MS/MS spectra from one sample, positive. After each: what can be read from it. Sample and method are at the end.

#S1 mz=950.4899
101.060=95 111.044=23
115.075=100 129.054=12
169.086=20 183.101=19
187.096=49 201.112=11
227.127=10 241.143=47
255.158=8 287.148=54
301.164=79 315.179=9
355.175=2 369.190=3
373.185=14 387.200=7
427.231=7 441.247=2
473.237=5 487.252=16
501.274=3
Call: Tentative composition C45H76NO20+. Observed at 11.0 min.
Peaks:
- 487.252 C24H39O10+
- 473.237 C23H37O10+
- 427.231 C22H35O8+
- 387.200 C19H31O8+
- 373.185 C18H29O8+
- 315.179 C16H27O6+
- 301.164 C15H25O6+
- 287.148 C14H23O6+
- 255.158 C14H23O4+
- 241.143 C13H21O4+
- 227.127 C12H19O4+
- 201.112 C10H17O4+
- 187.096 C9H15O4+
- 183.101 C10H15O3+
- 169.086 C9H13O3+
- 129.054 C6H9O3+
- 115.075 C6H11O2+
- 111.044 C6H7O2+
- 101.060 C5H9O2+

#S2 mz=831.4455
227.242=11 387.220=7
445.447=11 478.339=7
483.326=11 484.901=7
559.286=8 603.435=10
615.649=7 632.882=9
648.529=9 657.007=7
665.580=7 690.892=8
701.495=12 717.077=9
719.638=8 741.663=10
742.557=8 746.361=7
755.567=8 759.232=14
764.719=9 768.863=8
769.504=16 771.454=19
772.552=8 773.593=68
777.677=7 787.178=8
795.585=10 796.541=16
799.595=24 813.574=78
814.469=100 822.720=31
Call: Tentative composition C40H67N2O16+. Another ion of the same compound would help confirm this. Some main peaks are unassigned, so the spectrum may be mixed. Observed at 11.2 min.

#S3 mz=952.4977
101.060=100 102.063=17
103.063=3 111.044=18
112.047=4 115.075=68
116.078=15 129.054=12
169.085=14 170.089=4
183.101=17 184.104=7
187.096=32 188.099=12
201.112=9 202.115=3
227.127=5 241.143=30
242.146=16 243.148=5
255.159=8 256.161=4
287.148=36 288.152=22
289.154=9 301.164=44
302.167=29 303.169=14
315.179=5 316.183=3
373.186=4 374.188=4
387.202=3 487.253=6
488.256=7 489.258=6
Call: Fragments with one fitting formula: 129.054 C6H9O3+, 115.075 C6H11O2+, 111.044 C6H7O2+, 101.060 C5H9O2+. Observed at 11.2 min.

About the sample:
Organism: Homo sapiens
Mass spectrometer: LTQ Orbitrap Velos
Run details: method: lipidomics LC-MS/MS, HSST3 column, positive mode; material: primary lung fibroblasts; treatment: icMERS-CoV infection; time: 0 h
Data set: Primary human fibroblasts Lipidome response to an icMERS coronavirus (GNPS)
